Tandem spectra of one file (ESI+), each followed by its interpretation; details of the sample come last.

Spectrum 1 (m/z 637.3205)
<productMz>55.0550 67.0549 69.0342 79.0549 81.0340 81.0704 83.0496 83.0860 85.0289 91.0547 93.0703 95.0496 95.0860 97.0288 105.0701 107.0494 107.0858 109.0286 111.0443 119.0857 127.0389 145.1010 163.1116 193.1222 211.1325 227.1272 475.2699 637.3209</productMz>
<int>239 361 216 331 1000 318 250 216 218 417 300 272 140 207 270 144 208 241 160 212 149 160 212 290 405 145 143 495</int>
<ann>"C4H7+" "C5H7+" "C4H5O+" "C6H7+" "C5H5O+" "C6H9+" "C5H7O+" "C6H11+" "C4H5O2+" "C7H7+" "C7H9+" "C6H7O+" "C7H11+" "C5H5O2+" "C8H9+" "C7H7O+" "C8H11+" "C6H5O2+" "C6H7O2+" "C9H11+" "C6H7O3+" "C11H13+" "C11H15O+" "C12H17O2+" "C12H19O3+" "C12H19O4+" "C27H39O7+" "C33H49O12+ (precursor)"</ann>
Assignment: Best ion formula, uncertain: C33H49O12+. CE 27.5.

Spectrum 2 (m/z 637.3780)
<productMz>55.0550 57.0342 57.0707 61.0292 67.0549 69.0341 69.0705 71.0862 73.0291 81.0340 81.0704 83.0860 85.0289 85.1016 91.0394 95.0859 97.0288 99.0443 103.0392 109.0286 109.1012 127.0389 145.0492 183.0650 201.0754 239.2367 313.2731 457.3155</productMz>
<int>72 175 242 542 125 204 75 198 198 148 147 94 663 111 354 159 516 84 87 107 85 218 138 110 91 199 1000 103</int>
<ann>"C4H7+" "C3H5O+" "C4H9+" "C2H5O2+" "C5H7+" "C4H5O+" "C5H9+" "C5H11+" "C3H5O2+" "C5H5O+" "C6H9+" "C6H11+" "C4H5O2+" "C6H13+" "C3H7O3+" "C7H11+" "C5H5O2+" "C5H7O2+" "C4H7O3+" "C6H5O2+" "C8H13+" "C6H7O3+" "C6H9O4+" "C9H11O4+" "C9H13O5+" "C16H31O+" "C19H37O3+" "C25H45O7+"</ann>
Assignment: Best ion formula, uncertain: C31H57O13+. CE 27.5.

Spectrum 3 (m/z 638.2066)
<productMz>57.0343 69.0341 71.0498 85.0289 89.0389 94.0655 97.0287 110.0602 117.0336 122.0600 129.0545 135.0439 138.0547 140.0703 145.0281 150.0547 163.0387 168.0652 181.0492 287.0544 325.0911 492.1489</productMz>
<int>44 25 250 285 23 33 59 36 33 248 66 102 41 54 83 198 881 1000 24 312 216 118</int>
<ann>"C3H5O+" "" "C4H7O+" "C4H5O2+" "" "" "C5H5O2+" "" "" "C7H8NO+" "C6H9O3+" "C8H7O2+" "C7H8NO2+" "C7H10NO2+" "C9H5O2+" "C8H8NO2+" "C9H7O3+" "C8H10NO3+" "" "C15H11O6+" "C15H17O8+" "C23H26NO11+"</ann>
Assignment: Ion C29H36NO15+, likely [M+H]+ of C29H35NO15; structure open. CE 27.5.

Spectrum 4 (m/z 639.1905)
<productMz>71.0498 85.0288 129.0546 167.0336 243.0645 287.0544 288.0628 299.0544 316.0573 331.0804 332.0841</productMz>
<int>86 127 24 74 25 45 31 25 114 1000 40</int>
<ann>"C4H7O+" "C4H5O2+" "" "C8H7O4+" "" "C15H11O6+" "" "" "C16H12O7+•" "C17H15O7+" ""</ann>
Assignment: Ion C29H35O16+, likely [M+H]+ of C29H34O16; structure open. Likely class: Flavonoids. CE 27.5.
Ranked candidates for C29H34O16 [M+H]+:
  Rhamnazin 3-rutinoside, COc1cc(O)c2c(=O)c(OC3OC(COC4OC(C)C(O)C(O)C4O)C(O)C(O)C3O)c(-c3ccc(O)c(OC)c3)oc2c1, p=0.08
  Ombuoside, COc1cc(O)c2c(=O)c(OC3OC(COC4OC(C)C(O)C(O)C4O)C(O)C(O)C3O)c(-c3ccc(OC)c(O)c3)oc2c1, p=0.03
  something else, p=0.89

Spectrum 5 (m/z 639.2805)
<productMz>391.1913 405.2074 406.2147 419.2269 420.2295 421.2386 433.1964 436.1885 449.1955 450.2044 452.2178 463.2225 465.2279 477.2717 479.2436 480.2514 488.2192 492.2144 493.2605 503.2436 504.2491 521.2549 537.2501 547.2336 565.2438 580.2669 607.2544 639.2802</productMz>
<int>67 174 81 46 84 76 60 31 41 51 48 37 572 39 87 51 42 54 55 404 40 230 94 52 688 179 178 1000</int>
<ann>"" "" "" "" "" "" "" "" "C27H29O6+" "" "C25H30N3O5+" "C27H31N2O5+" "" "" "" "" "C28H30N3O5+" "" "C31H33N4O2+" "" "" "" "C32H33N4O4+" "C33H31N4O4+ (loss of C3H8O3)" "C33H33N4O5+ (loss of C3H6O2)" "C34H36N4O5+•" "C35H35N4O6+ (loss of CH4O)" "C36H39N4O7+ (precursor)"</ann>
Assignment: Best ion formula, uncertain: C36H39N4O7+. CE 27.5.

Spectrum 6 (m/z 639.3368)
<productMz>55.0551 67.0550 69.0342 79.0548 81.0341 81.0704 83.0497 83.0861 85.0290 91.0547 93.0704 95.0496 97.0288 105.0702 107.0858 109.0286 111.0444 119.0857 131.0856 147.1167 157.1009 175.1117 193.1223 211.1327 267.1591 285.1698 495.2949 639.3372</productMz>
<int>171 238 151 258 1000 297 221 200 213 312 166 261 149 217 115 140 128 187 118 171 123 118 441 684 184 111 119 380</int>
<ann>"C4H7+" "C5H7+" "C4H5O+" "C6H7+" "C5H5O+" "C6H9+" "C5H7O+" "C6H11+" "C4H5O2+" "C7H7+" "C7H9+" "C6H7O+" "C5H5O2+" "C8H9+" "C8H11+" "C6H5O2+" "C6H7O2+" "C9H11+" "C10H11+" "C11H15+" "C12H13+" "C12H15O+" "C12H17O2+" "C12H19O3+" "C15H23O4+" "C15H25O5+" "C27H43O8+" "C33H51O12+ (precursor)"</ann>
Assignment: Best ion formula, uncertain: C33H51O12+. CE 27.5.

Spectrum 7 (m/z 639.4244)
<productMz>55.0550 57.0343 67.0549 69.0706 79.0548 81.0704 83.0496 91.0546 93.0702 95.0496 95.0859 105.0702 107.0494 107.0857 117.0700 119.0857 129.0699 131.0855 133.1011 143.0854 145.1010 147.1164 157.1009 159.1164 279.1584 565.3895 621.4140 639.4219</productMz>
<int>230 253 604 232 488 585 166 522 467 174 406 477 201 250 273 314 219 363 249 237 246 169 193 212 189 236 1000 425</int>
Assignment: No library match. Formula: undetermined. Losses from the precursor: H2O to 621.4140. By mass alone: 157.1009 C12H13+, 147.1164 C11H15+, 145.1010 C11H13+, 143.0854 C11H11+, 133.1011 C10H13+, 131.0855 C10H11+, 129.0699 C10H9+, 119.0857 C9H11+, 117.0700 C9H9+, 107.0857 C8H11+, 107.0494 C7H7O+, 105.0702 C8H9+, 95.0859 C7H11+, 95.0496 C6H7O+, 93.0702 C7H9+, 91.0546 C7H7+, 83.0496 C5H7O+, 81.0704 C6H9+, 79.0548 C6H7+. CE 27.5.

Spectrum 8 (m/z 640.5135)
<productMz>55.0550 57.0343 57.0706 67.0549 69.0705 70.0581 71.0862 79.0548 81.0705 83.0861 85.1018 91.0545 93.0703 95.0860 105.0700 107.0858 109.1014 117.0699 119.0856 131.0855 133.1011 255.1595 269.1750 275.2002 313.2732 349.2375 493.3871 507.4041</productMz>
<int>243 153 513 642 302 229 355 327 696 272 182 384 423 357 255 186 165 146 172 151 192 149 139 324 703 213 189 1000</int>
<ann>"C4H7+" "C3H5O+" "C4H9+" "C5H7+" "C5H9+" "" "C5H11+" "C6H7+" "C6H9+" "C6H11+" "C6H13+" "C7H7+" "C7H9+" "C7H11+" "C8H9+" "C8H11+" "C8H13+" "C9H9+" "C9H11+" "C10H11+" "C10H13+" "C14H23O4+" "C15H25O4+" "C18H27O2+" "C19H37O3+" "C21H33O4+" "" "C31H55O5+"</ann>
Assignment: Ion C37H70NO7+, likely [M+NH4]+ of C37H66O7; structure open. CE 27.5.

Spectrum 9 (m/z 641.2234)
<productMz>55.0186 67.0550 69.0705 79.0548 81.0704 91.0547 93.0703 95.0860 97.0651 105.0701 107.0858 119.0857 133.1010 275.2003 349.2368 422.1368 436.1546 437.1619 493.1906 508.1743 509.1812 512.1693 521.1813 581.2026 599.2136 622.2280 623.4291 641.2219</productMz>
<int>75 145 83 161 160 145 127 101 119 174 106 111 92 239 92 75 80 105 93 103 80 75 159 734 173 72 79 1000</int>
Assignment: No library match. Candidate ion formulas, none certain: C33H37O13+ (score 0.19, explains 87%). Losses from the precursor: C2H2O to 599.2136, C2H4O2 to 581.2026, C5H8O4 to 509.1812. By mass alone: 133.1010 C10H13+, 119.0857 C9H11+, 107.0858 C8H11+, 105.0701 C8H9+, 97.0651 C6H9O+, 95.0860 C7H11+, 93.0703 C7H9+, 91.0547 C7H7+, 81.0704 C6H9+, 79.0548 C6H7+. CE 27.5.

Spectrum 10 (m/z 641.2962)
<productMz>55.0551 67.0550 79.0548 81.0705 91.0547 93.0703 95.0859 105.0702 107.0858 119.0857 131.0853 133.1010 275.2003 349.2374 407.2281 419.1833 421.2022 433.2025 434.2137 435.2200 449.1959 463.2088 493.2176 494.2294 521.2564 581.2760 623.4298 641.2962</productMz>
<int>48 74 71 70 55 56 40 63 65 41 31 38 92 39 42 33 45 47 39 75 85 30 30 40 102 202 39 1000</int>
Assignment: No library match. Candidate ion formulas, none certain: C30H50NaO11S+ (score 0.15, explains 80%). Losses from the precursor: C2H4O2 to 581.2760. By mass alone: 133.1010 C10H13+, 131.0853 C10H11+, 119.0857 C9H11+, 107.0858 C8H11+, 105.0702 C8H9+, 95.0859 C7H11+, 93.0703 C7H9+, 91.0547 C7H7+. CE 27.5.

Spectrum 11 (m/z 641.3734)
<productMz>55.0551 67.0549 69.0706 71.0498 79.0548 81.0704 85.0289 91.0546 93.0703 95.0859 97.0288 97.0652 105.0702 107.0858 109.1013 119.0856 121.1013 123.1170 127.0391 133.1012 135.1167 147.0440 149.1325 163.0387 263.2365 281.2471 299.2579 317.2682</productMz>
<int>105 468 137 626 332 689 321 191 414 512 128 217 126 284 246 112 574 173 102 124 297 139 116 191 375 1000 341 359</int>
<ann>"C4H7+" "C5H7+" "C5H9+" "C4H7O+" "C6H7+" "C6H9+" "C4H5O2+" "C7H7+" "C7H9+" "C7H11+" "C5H5O2+" "C6H9O+" "C8H9+" "C8H11+" "C8H13+" "C9H11+" "C9H13+" "C9H15+" "C6H7O3+" "C10H13+" "C10H15+" "C9H7O2+" "C11H17+" "C9H7O3+" "C18H31O+" "C18H33O2+" "C18H35O3+" "C18H37O4+"</ann>
Assignment: Best ion formula, uncertain: C30H57O14+. CE 27.5.

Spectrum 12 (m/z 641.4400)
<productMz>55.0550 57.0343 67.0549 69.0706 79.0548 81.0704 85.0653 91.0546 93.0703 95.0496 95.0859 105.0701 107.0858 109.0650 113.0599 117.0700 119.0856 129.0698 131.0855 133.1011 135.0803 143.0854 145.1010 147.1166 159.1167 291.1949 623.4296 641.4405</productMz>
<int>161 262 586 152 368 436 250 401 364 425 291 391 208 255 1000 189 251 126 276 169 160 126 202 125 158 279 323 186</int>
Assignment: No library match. Formula: undetermined. Losses from the precursor: H2O to 623.4296. By mass alone: 159.1167 C12H15+, 147.1166 C11H15+, 145.1010 C11H13+, 143.0854 C11H11+, 135.0803 C9H11O+, 133.1011 C10H13+, 131.0855 C10H11+, 129.0698 C10H9+, 119.0856 C9H11+, 117.0700 C9H9+, 113.0599 C6H9O2+, 109.0650 C7H9O+, 107.0858 C8H11+, 105.0701 C8H9+, 95.0859 C7H11+, 95.0496 C6H7O+, 93.0703 C7H9+, 91.0546 C7H7+, 85.0653 C5H9O+, 81.0704 C6H9+, 79.0548 C6H7+. CE 27.5.

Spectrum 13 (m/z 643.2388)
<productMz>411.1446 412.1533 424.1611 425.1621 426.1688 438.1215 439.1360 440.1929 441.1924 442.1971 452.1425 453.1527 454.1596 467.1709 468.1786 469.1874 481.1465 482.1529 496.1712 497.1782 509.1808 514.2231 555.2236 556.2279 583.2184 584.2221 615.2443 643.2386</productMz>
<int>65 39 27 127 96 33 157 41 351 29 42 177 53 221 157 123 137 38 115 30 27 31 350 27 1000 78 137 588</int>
<ann>"" "" "" "" "" "" "" "" "" "" "" "C23H23N3O7+•" "" "" "" "" "" "" "C25H26N3O8+" "" "" "" "C31H31N4O6+ (loss of C3H4O3)" "" "C32H31N4O7+ (loss of C2H4O2)" "" "C33H35N4O8+ (loss of CO)" "C34H35N4O9+ (precursor)"</ann>
Assignment: Ion C34H35N4O9+, likely [M+H]+ of C34H34N4O9; structure open. CE 27.5.

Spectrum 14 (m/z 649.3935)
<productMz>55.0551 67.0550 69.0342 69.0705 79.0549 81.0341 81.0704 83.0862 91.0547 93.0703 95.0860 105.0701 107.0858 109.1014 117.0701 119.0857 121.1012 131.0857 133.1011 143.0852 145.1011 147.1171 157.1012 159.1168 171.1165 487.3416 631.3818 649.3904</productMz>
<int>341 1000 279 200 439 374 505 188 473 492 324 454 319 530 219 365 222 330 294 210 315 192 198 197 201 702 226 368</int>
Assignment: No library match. Formula: undetermined. Losses from the precursor: C6H10O5 to 487.3416. By mass alone: 171.1165 C13H15+, 159.1168 C12H15+, 157.1012 C12H13+, 147.1171 C11H15+, 145.1011 C11H13+, 143.0852 C11H11+, 133.1011 C10H13+, 131.0857 C10H11+, 121.1012 C9H13+, 119.0857 C9H11+, 117.0701 C9H9+, 109.1014 C8H13+, 107.0858 C8H11+, 105.0701 C8H9+, 95.0860 C7H11+, 93.0703 C7H9+, 91.0547 C7H7+, 81.0704 C6H9+. CE 27.5.

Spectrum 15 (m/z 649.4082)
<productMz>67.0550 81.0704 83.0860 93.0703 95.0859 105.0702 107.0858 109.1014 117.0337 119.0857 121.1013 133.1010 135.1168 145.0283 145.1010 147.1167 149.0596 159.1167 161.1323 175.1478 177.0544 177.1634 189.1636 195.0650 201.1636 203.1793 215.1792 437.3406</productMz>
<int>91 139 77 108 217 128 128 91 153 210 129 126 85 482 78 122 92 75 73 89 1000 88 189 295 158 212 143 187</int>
<ann>"C5H7+" "C6H9+" "C6H11+" "C7H9+" "C7H11+" "C8H9+" "C8H11+" "C8H13+" "C8H5O+" "C9H11+" "C9H13+" "C10H13+" "C10H15+" "C9H5O2+" "C11H13+" "C11H15+" "C9H9O2+" "C12H15+" "C12H17+" "C13H19+" "C10H9O3+" "C13H21+" "C14H21+" "C10H11O4+" "C15H21+" "C15H23+" "C16H23+" "C30H45O2+"</ann>
Assignment: [M+H]+ of C40H56O7; a weak lead is Eucalyptolic acid, COc1cc(C=CC(=O)OC2C(O)CC3(C)C(CCC4(C)C3CC=C3C5CC(C)(C)CCC5(C(=O)O)CCC34C)C2(C)C)ccc1O or something close to it. Likely class: Prenol lipids. CE 27.5.

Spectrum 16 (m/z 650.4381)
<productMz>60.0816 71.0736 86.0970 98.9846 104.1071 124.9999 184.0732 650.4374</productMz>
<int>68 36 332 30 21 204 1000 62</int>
<ann>"C3H10N+" "" "C5H12N+" "" "" "C2H6O4P+" "C5H15NO4P+" "C33H65NO9P+ (precursor)"</ann>
Assignment: Likely the lipid PC 25:1;O (C33H65NO9P, [M]+). CE 27.5.

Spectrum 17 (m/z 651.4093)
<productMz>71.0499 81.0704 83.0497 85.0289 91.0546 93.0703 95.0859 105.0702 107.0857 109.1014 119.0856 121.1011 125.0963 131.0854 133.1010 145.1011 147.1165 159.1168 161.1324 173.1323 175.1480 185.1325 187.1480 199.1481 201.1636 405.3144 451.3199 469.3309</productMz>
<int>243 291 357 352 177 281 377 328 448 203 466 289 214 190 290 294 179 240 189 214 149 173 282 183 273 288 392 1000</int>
<ann>"C4H7O+" "C6H9+" "C5H7O+" "C4H5O2+" "C7H7+" "C7H9+" "C7H11+" "C8H9+" "C8H11+" "C8H13+" "C9H11+" "C9H13+" "C8H13O+" "C10H11+" "C10H13+" "C11H13+" "C11H15+" "C12H15+" "C12H17+" "C13H17+" "C13H19+" "C14H17+" "C14H19+" "C15H19+" "C15H21+" "" "" "C30H45O4+"</ann>
Assignment: [M+H]+ of C36H58O10; a weak lead is Arjunglucoside II, CC1(C)CCC2(C(=O)OC3OC(CO)C(O)C(O)C3O)CCC3(C)C(=CCC4C5(C)CC(O)C(O)C(C)(CO)C5CCC43C)C2C1 or something close to it. Likely class: Prenol lipids. CE 27.5.

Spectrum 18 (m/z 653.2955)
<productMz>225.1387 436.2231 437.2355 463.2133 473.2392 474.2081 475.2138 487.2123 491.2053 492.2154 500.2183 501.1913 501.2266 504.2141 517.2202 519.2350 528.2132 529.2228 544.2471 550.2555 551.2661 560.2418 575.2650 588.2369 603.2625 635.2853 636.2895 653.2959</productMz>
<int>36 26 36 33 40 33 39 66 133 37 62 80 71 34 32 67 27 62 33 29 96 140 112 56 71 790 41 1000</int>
<ann>"C15H17N2+" "" "" "" "C24H33N4O6+" "C32H28NO3+" "C30H27N4O2+" "" "" "" "C29H30N3O5+" "C30H29O7+" "C31H33O6+" "C28H30N3O6+" "" "" "" "C32H33O7+" "" "" "C33H35N4O4+" "" "C35H35N4O4+ (loss of C2H6O3)" "" "C36H35N4O5+ (loss of CH6O2)" "C37H39N4O6+ (loss of H2O)" "" "C37H41N4O7+ (precursor)"</ann>
Assignment: Ion C37H41N4O7+, likely [M+H]+ of C37H40N4O7; structure open. Likely class: Tetrapyrroles and derivatives. CE 27.5.
Ranked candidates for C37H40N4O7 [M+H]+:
  C=Cc1c2[nH]c(c1C)C=C1N=C(C(=C(O)C(=O)OC)C3=NC(=CC4=NC(=C2)C(C)=C4CC)C(C)=C3C(=O)OC)C(CCC(=O)OC)C1C, p=0.06
  C=Cc1c(C)c2cc3nc(c4c5nc(cc6[nH]c(cc1[nH]2)c(C)c6CC)C(C)=C5C(=O)OC4(OC)C(=O)OC)C(CCC(=O)OC)C3C, p=0.04
  something else, p=0.90

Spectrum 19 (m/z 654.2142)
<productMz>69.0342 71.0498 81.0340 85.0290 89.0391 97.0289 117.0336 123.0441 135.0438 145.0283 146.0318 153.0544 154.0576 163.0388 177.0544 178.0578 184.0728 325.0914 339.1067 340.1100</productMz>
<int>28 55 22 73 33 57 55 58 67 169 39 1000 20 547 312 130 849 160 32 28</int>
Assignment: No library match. Candidate ion formulas, none certain: C31H37NNaO13+ (score 0.11, explains 84%). By mass alone: 153.0544 C8H9O3+, 123.0441 C7H7O2+, 97.0289 C5H5O2+, 85.0290 C4H5O2+. CE 27.5.

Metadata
Study organism: Catalpa ovata
Acquired on: Q Exactive
Study: Reference metabolome of Catalpa ovata, several tissues, redundant spectra removed
